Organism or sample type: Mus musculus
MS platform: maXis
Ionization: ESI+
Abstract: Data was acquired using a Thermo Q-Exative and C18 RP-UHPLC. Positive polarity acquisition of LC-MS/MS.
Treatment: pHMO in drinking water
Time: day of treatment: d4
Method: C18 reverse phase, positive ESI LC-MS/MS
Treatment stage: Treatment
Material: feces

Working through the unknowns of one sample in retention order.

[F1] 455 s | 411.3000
- 411.300,999 [precursor]
- 393.289,832 [C26H37N2O+ (H2O lost)]
- 171.091,207 [C11H11N2+]
- 394.293,196
- 365.291,101
- 185.109,94 [C12H13N2+]
- 158.085,67
- 159.096,64
- 136.125,58
- 238.909,57
Call: Ion formula probably C26H39N2O2+.
Ranked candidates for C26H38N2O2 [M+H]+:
- Ircinal A, O=CC1=CC2(O)CCC=CCCCCN3CCC1C1(CC4C=CCCCCN4C21)C3: 21%
- none of these: 79%

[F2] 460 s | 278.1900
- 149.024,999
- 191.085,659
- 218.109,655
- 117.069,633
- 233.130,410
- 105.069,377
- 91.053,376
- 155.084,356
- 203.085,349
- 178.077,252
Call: Composition C20H24N+; not identified further.

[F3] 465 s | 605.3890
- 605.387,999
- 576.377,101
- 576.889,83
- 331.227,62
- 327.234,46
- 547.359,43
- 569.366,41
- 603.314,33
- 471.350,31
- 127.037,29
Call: Mass differences fit 2 H2O to 569.366.

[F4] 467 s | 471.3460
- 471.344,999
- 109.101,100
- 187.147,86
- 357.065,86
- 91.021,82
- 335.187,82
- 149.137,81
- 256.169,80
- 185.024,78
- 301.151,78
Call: Ion formula probably C30H47O4+.

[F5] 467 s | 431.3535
- 151.075,999 [C9H11O2+]
- 201.129,133
- 152.077,123
- 123.081,107 [C8H11O+]
- 361.129,69
- 153.105,53
- 194.107,51
- 317.187,49
- 90.972,46
- 81.071,45 [C6H9+]
Call: Ion formula probably C28H47O3+.

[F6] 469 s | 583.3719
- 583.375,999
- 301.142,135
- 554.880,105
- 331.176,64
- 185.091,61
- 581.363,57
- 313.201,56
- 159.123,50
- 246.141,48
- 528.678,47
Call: No annotation.

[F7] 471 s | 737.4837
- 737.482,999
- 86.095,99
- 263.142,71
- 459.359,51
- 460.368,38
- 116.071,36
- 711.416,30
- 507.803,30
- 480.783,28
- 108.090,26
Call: Small ions: 116.071 C5H10NO2+, 86.095 C5H12N+.

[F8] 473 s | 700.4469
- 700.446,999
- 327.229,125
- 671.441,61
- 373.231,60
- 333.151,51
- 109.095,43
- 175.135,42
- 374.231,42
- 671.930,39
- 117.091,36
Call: Unassigned.
